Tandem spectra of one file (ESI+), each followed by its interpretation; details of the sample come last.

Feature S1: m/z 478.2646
strong (>30%): 155.0701 433.2062 [C20H33O10+]
medium (5-30%): 83.0496 [C5H7O+] 111.0443 [C6H7O2+] 156.0736 173.0807 217.1067 [C10H17O5+] 389.1799 [C18H29O9+] 434.2084 478.2679 [C22H40NO10+ (precursor)]
weak (<5%): 89.0610 101.0612 112.0491 113.0612 127.0754 [C7H11O2+] 129.0560 137.0612 174.0838 218.1105 261.1375 345.1538 390.1848 433.1228
C22H40NO10+; most likely C22H36O10 as [M+NH4]+. No structure assigned. A better scan would help confirm this. (p = 0.78). Observed at 4.1 min.

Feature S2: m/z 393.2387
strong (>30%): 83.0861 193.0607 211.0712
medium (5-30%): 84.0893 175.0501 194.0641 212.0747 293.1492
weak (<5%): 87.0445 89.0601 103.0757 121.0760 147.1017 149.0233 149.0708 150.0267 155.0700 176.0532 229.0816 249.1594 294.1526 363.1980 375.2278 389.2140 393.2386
Formula candidates: C21H33N2O5+ 0.68. If right, neutral C21H32N2O5, [M+H]+. Assuming C21H33N2O5+: fragments: 293.1492 C15H21N2O4+, 229.0816 C9H13N2O5+, 211.0712 C9H11N2O4+, 193.0607 C9H9N2O3+, 175.0501 C9H7N2O2+, 83.0861 C6H11+. Observed at 4.2 min.

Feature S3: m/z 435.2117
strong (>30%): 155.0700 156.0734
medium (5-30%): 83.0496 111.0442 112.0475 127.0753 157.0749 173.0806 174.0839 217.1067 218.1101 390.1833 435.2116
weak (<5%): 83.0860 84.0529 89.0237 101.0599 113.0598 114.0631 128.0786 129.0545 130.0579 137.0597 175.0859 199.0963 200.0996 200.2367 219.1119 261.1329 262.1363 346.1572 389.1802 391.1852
C20H33O10+; most likely C20H32O10 as [M+H]+. No structure assigned. What was isolated is the M+2 isotope of that ion. (p = 0.73). Observed at 4.1 min.

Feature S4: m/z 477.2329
strong (>30%): 155.0701
medium (5-30%): 83.0496 [C5H7O+] 111.0442 [C6H7O2+] 156.0735 173.0807 217.1068 [C10H17O5+] 261.1328 [C12H21O6+] 389.1801 [C18H29O9+] 433.2065 [C20H33O10+] 477.2323 [C22H37O11+ (precursor)]
weak (<5%): 83.0861 89.0602 101.0600 112.0478 113.0599 127.0754 [C7H11O2+] 129.0546 137.0596 174.0840 199.0962 218.1103 345.1539 390.1835 434.2094
C22H37O11+; most likely C22H36O11 as [M+H]+. No structure assigned. (p = 0.79). Observed at 4.2 min.
Possible structures for C22H36O11 [M+H]+ (probability): O=C1CCCCC(=O)OCCOCCOC(=O)CCCCC(=O)OCCOCCOCCO1 (in silico), p=20% | something else, p=80%

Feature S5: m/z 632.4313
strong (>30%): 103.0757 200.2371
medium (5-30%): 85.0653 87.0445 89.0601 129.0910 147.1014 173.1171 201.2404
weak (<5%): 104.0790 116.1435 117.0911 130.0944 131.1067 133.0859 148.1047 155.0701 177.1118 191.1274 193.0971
Small ions: 89.0601 C4H9O2+, 87.0445 C4H7O2+. Formula candidates: C33H63NO8P+ 0.19. Observed at 4.1 min.

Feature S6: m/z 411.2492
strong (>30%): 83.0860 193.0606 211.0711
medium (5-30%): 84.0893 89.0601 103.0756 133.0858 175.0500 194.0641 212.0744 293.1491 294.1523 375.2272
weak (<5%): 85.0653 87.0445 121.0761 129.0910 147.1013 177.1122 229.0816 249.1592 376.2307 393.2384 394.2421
Formula candidates: C21H35N2O6+ 0.68. If right, neutral C21H34N2O6, [M+H]+. Assuming C21H35N2O6+: assigned ions: 375.2272 C21H31N2O4+, 293.1491 C15H21N2O4+, 229.0816 C9H13N2O5+, 211.0711 C9H11N2O4+, 193.0606 C9H9N2O3+, 175.0500 C9H7N2O2+, 103.0756 C5H11O2+, 87.0445 C4H7O2+, 83.0860 C6H11+. Observed at 4.2 min.

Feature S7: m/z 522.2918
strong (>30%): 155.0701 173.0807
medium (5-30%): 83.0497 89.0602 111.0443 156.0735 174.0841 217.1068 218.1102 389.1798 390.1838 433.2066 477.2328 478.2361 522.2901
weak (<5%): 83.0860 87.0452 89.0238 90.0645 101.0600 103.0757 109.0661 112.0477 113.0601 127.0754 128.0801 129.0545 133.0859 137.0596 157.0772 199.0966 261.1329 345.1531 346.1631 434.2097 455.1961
Neutral losses: C2H7N to 477.2328. Small ions: 89.0602 C4H9O2+. Observed at 4.2 min.

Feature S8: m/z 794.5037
strong (>30%): 89.0602 [C4H9O2+] 103.0757 [C5H11O2+]
medium (5-30%): 87.0445 [C4H7O2+] 104.0790 113.0599 [C6H9O2+] 117.0911 [C6H13O2+] 133.0859 147.1014 [C7H15O3+] 794.5091 [C36H76NO17+ (precursor)]
weak (<5%): 85.0652 90.0635 107.0709 115.0754 129.0911 131.0702 131.1064 148.1050 159.1014 161.1170 173.1170 177.1120 447.3463
Tentative composition C36H76NO17+. (p = 0.78). Observed at 4.1 min.
Possible structures for C36H72O17 [M+NH4]+ (probability): C=CCOCCOCCOCCOCCOCCOCCOCCOCCOCCOCCOCCOCCOCCOCCOCCOCCOC, p=39% | C=COCCCOCCOCCOCCOCCOCCOCCOCCOCCOCCOCCOCCOCCOCCOCCOCCOC, p=6% | something else, p=55%

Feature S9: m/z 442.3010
strong (>30%): 103.0757 [C5H11O2+]
medium (5-30%): 87.0445 [C4H7O2+] 89.0602 [C4H9O2+] 104.0790 117.0912 [C6H13O2+] 129.0911 [C7H13O2+] 133.0860 147.1015 [C7H15O3+] 155.0701 228.0915 236.0802 442.3012 [C20H44NO9+ (precursor)]
weak (<5%): 80.0557 83.0861 85.0653 87.0819 101.0610 113.0612 131.0716 131.1082 142.0751 148.1069 164.0680 173.0764 173.1173 177.1121 214.0892 228.0603 228.0704 237.0831 238.0811 257.0870 273.0684
Tentative composition C20H44NO9+. (p = 0.56). Observed at 4.1 min.
Possible structures for C20H40O9 [M+NH4]+ (probability): C=CCOCCOCCOCCOCCOCCOCCOCCOCCOC, p=40% | something else, p=60%

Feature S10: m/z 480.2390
strong (>30%): 155.0701 433.2064 [C20H33O10+]
medium (5-30%): 83.0496 [C5H7O+] 111.0442 [C6H7O2+] 156.0735 157.0751 173.0807 205.0157 217.1068 [C10H17O5+] 266.0794 389.1801 [C18H29O9+] 434.2098
weak (<5%): 89.0602 101.0600 112.0475 127.0753 129.0547 137.0599 174.0841 175.0861 179.0000 180.0429 189.0478 199.0965 202.0554 218.1104 219.1126 244.0662 261.1327 265.0823 289.0363 345.1548 390.1832 391.1852 435.2117 480.2420 [C21H38NO11+ (precursor)]
Tentative composition C21H38NO11+. (p = 0.60). Observed at 4.1 min.

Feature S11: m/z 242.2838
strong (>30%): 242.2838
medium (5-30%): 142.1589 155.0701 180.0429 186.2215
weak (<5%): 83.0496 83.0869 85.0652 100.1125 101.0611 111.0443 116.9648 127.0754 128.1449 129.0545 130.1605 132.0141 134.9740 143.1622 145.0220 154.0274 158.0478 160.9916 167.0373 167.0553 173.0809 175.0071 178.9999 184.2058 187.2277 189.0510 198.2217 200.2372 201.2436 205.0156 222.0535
Composition C16H36N+; not identified further. Observed at 4.2 min.

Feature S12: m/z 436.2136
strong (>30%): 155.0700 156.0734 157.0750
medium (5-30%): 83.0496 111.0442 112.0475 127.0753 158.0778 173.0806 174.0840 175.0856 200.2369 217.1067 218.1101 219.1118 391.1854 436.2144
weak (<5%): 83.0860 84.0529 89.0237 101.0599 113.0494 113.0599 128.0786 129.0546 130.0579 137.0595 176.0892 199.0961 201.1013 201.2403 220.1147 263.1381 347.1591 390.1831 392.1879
Likely magnesium adduct ion: MgC16H34N3O9+. (p = 0.76). Observed at 4.1 min.

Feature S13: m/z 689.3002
strong (>30%): 689.2980 [C30H50NaO16+ (precursor)]
medium (5-30%): 89.0611 [C4H9O2+] 103.0756 [C5H11O2+] 155.0701 173.0830 217.1099 [C10H17O5+] 219.0766
weak (<5%): 83.0504 [C5H7O+] 87.0449 [C4H7O2+] 104.0797 111.0451 [C6H7O2+] 133.0866 147.1033 [C7H15O3+] 149.0730 153.0921 [C9H13O2+] 156.0747 193.0995 217.0512 [C12H9O4+] 251.0826 259.1096 261.1373 365.1749 518.5856 599.9319 650.8372
Tentative composition C30H50NaO16+. (p = 0.53). Observed at 4.2 min.

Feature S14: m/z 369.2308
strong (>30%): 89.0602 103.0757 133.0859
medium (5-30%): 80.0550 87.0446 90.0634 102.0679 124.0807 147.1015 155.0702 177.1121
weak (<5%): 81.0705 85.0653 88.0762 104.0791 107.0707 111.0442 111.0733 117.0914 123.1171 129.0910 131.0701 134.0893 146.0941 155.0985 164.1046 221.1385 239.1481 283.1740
Small ions: 89.0602 C4H9O2+, 87.0446 C4H7O2+. Commonly read as 89.0602 (polyethylene glycol unit), though other structures fit. Observed at 4.1 min.

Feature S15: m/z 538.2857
strong (>30%): 155.0701 173.0807 217.1069 [C10H17O5+] 521.2589 [C24H41O12+]
medium (5-30%): 89.0602 [C4H9O2+] 111.0443 [C6H7O2+] 156.0735 261.1330 [C12H21O6+] 389.1801 [C18H29O9+] 433.2062 [C20H33O10+] 477.2327 [C22H37O11+] 522.2622
weak (<5%): 83.0497 [C5H7O+] 83.0860 89.0237 101.0601 109.0652 113.0598 127.0754 129.0547 133.0859 137.0596 174.0840 199.0963 218.1103 305.1598 345.1541 390.1837 434.2102 478.2366 523.2640 538.2885 [C24H44NO12+ (precursor)]
C24H44NO12+; most likely C24H40O12 as [M+NH4]+. No structure assigned. (p = 0.88). Observed at 4.2 min.

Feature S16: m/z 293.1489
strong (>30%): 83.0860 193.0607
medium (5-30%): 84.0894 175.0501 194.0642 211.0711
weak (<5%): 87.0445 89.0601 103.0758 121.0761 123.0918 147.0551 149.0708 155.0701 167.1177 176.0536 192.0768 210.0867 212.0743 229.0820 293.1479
Small ions: 83.0860 C6H11+. Formula candidates: C15H21N2O4+ 0.35. Observed at 4.2 min.

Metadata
Source: Homo sapiens
Mass spectrometer: Q Exactive
Study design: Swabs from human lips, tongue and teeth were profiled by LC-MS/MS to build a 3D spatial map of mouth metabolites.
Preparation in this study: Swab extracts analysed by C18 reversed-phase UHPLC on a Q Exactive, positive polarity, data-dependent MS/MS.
Method: C18 RP-UHPLC, Q Exactive, positive mode
Material: mouth swab
Title: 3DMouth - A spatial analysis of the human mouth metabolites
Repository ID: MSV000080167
